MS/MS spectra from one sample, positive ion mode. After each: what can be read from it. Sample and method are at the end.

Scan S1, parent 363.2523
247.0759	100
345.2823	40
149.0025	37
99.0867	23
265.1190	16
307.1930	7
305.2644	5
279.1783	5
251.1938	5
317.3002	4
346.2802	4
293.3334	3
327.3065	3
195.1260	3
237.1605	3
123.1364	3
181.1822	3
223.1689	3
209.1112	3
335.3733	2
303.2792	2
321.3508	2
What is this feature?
Composition C22H35O4+; not identified further. This scan alone may not settle the call. Much of the strong signal is not assigned to this ion. Elutes at 1640 s.

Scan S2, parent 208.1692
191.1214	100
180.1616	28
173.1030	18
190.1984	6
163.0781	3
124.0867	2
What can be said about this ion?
Composition C13H22NO+; not identified further. This scan alone may not settle the call. Much of the strong signal is not assigned to this ion. Elutes at 1591 s.

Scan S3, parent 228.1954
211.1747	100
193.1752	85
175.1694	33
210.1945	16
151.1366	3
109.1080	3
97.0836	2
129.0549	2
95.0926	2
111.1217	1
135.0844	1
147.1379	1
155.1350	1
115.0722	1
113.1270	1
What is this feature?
Composition C13H26NO2+; not identified further. This scan alone may not settle the call. Much of the strong signal is not assigned to this ion. Elutes at 1569 s.

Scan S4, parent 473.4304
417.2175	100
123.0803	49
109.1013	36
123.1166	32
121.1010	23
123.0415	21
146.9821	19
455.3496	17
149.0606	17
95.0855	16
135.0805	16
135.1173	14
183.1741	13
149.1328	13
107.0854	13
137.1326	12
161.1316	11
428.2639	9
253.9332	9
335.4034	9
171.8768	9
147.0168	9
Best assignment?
Low-mass fragments fit 161.1316 C12H17+, 149.1328 C11H17+, 137.1326 C10H17+, 135.1173 C10H15+, 135.0805 C9H11O+, 123.1166 C9H15+, 121.1010 C9H13+, 109.1013 C8H13+, 107.0854 C8H11+, 95.0855 C7H11+. Elutes at 1579 s.

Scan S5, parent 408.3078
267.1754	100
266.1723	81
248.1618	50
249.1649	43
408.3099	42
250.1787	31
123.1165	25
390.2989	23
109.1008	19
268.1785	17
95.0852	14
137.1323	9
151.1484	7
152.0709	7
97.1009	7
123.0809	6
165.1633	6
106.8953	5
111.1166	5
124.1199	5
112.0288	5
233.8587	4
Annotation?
Losses from the precursor: H2O to 390.2989. Low-mass fragments fit 165.1633 C12H21+, 152.0709 C8H10NO2+, 151.1484 C11H19+, 137.1323 C10H17+, 123.1165 C9H15+, 123.0809 C8H11O+, 109.1008 C8H13+, 97.1009 C7H13+, 95.0852 C7H11+. Elutes at 1577 s.

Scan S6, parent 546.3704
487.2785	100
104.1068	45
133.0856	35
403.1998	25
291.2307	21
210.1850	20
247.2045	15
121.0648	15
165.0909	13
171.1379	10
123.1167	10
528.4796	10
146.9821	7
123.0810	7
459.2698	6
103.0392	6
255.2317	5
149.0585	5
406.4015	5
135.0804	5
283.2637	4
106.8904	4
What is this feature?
Low-mass fragments fit 123.1167 C9H15+, 123.0810 C8H11O+, 104.1068 C5H14NO+, 103.0392 C4H7O3+. Elutes at 1604 s.

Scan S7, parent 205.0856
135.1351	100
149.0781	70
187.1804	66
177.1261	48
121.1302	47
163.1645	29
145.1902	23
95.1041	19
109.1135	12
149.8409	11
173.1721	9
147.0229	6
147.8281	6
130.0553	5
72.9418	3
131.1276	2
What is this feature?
Composition C12H13O3+; not identified further. This scan alone may not settle the call. Much of the strong signal is not assigned to this ion. Elutes at 1627 s.

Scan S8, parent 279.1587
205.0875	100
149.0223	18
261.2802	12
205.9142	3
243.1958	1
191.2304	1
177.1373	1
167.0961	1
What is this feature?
Composition C16H23O4+; not identified further. This scan alone may not settle the call. Elutes at 1611 s.

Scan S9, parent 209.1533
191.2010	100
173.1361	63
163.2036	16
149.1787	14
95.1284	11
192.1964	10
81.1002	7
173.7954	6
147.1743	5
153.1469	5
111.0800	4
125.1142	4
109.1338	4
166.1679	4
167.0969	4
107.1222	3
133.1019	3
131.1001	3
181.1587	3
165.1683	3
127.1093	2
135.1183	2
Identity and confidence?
Composition C13H21O2+; not identified further. This scan alone may not settle the call. Much of the strong signal is not assigned to this ion. Elutes at 1579 s.

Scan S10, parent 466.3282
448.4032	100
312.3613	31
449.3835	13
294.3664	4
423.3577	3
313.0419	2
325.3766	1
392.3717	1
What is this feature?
Composition C23H49NO6P+; not identified further. This scan alone may not settle the call. Much of the strong signal is not assigned to this ion. Elutes at 1585 s.

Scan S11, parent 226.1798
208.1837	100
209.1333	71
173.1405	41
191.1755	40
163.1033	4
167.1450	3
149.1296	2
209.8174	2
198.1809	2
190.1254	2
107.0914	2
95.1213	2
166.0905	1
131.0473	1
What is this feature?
Composition C13H24NO2+; not identified further. This scan alone may not settle the call. Much of the strong signal is not assigned to this ion. Elutes at 1576 s.

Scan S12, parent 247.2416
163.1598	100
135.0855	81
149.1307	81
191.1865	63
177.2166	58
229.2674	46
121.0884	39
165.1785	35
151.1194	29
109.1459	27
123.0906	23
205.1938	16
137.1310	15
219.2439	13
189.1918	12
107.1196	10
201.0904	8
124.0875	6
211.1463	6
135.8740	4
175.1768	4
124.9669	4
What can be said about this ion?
Composition C18H31+; not identified further. This scan alone may not settle the call. Much of the strong signal is not assigned to this ion. Elutes at 1543 s.

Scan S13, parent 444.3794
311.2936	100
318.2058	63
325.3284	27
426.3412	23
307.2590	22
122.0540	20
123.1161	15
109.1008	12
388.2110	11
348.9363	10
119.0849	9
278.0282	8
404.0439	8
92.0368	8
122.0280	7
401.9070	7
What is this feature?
Low-mass fragments fit 123.1161 C9H15+, 119.0849 C9H11+, 109.1008 C8H13+. Elutes at 1636 s.

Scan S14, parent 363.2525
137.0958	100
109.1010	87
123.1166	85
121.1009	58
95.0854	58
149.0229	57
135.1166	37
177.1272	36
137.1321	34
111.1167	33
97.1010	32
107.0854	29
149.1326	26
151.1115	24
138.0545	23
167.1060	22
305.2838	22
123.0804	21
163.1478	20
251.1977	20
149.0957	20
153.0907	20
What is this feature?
C22H35O4+; most likely C22H34O4 as [M+H]+. No structure assigned. Elutes at 1572 s.
Assigned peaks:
  m/z 95.0854 C7H11+
  m/z 97.1010 C7H13+
  m/z 107.0854 C8H11+
  m/z 109.1010 C8H13+
  m/z 111.1167 C8H15+
  m/z 121.1009 C9H13+
  m/z 123.0804 C8H11O+
  m/z 123.1166 C9H15+
  m/z 135.1166 C10H15+
  m/z 137.0958 C9H13O+
  m/z 137.1321 C10H17+
  m/z 149.0229 C8H5O3+
  m/z 149.0957 C10H13O+
  m/z 149.1326 C11H17+
  m/z 151.1115 C10H15O+
  m/z 153.0907 C9H13O2+
  m/z 163.1478 C12H19+
  m/z 167.1060 C10H15O2+ loss of C12H20O2
  m/z 177.1272 C12H17O+ loss of C10H18O3

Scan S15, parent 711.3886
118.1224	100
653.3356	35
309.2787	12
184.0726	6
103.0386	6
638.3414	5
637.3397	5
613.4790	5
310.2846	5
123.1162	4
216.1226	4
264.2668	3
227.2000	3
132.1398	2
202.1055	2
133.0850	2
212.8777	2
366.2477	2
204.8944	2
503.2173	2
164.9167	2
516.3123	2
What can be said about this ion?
Low-mass fragments fit 118.1224 C6H16NO+, 103.0386 C4H7O3+. Elutes at 1629 s.

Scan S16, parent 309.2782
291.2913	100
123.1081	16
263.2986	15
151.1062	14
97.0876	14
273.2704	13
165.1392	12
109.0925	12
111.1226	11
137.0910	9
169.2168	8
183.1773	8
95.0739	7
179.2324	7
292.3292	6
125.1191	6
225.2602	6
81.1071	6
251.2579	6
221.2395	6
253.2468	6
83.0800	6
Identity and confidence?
Ion formula probably C20H37O2+. Much of the strong signal is not assigned to this ion. Elutes at 1659 s.

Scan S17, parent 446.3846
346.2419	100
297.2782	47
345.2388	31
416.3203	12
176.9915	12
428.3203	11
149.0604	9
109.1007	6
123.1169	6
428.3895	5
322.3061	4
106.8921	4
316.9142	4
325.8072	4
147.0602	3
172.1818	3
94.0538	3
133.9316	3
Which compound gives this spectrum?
Low-mass fragments fit 123.1169 C9H15+, 109.1007 C8H13+. Elutes at 1589 s.

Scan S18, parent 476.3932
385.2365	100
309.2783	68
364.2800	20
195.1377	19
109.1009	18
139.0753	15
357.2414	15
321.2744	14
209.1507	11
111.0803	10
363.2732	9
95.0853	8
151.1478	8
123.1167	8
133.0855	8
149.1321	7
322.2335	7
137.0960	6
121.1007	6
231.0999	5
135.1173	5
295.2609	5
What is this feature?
C26H54NO6+; most likely C26H50O6 as [M+NH4]+. No structure assigned. Much of the strong signal is not assigned to this ion. Elutes at 1607 s.

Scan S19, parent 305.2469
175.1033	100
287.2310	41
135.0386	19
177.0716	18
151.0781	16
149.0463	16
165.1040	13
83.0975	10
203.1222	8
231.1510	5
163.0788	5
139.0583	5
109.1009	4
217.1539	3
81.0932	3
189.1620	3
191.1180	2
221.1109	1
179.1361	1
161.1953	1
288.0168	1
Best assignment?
Ion formula probably C20H33O2+. This scan alone may not settle the call. Much of the strong signal is not assigned to this ion. Elutes at 1544 s.

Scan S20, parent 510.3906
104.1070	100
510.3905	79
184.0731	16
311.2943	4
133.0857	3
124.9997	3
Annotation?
Probably LPC O-18:0, C26H56NO6P, as [M+H]+. Elutes at 1561 s.
Assigned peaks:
  m/z 104.1070 C5H14NO+
  m/z 184.0731 C5H15NO4P+
  m/z 311.2943 C20H39O2+ loss of C6H18NO4P
  m/z 510.3905 precursor

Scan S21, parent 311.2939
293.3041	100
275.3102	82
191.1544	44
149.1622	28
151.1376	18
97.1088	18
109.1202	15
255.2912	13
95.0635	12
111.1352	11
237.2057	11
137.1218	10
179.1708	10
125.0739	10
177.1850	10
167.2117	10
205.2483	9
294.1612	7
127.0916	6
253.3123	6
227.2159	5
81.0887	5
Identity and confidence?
Ion formula probably C20H39O2+. Much of the strong signal is not assigned to this ion. Elutes at 1540 s.

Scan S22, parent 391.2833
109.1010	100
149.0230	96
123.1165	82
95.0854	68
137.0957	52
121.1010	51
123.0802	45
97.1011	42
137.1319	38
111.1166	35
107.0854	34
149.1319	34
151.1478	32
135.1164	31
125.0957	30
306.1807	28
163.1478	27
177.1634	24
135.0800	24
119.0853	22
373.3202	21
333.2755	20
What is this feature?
C24H39O4+; most likely C24H38O4 as [M+H]+. No structure assigned. Elutes at 1556 s.
Assigned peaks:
  m/z 95.0854 C7H11+
  m/z 97.1011 C7H13+
  m/z 107.0854 C8H11+
  m/z 109.1010 C8H13+
  m/z 111.1166 C8H15+
  m/z 119.0853 C9H11+
  m/z 121.1010 C9H13+
  m/z 123.0802 C8H11O+
  m/z 123.1165 C9H15+
  m/z 125.0957 C8H13O+
  m/z 135.0800 C9H11O+
  m/z 135.1164 C10H15+
  m/z 137.0957 C9H13O+
  m/z 137.1319 C10H17+
  m/z 149.0230 C8H5O3+
  m/z 149.1319 C11H17+
  m/z 151.1478 C11H19+
  m/z 163.1478 C12H19+
  m/z 177.1634 C13H21+
  m/z 306.1807 C18H26O4+•
Chance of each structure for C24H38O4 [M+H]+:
  Dioctyl Phthalate, CCCCCCCCOC(=O)c1ccccc1C(=O)OCCCCCCCC, p=0.14
  not listed, p=0.86

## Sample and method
Source: Homo sapiens
Mass spectrometer: LTQ Orbitrap Velos
Preparation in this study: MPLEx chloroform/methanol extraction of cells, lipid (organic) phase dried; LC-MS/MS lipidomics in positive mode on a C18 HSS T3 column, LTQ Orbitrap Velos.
Run details: material: primary lung fibroblasts; treatment: mock infection (control); time: 48 h; method: lipidomics LC-MS/MS, HSST3 column, positive mode
Title: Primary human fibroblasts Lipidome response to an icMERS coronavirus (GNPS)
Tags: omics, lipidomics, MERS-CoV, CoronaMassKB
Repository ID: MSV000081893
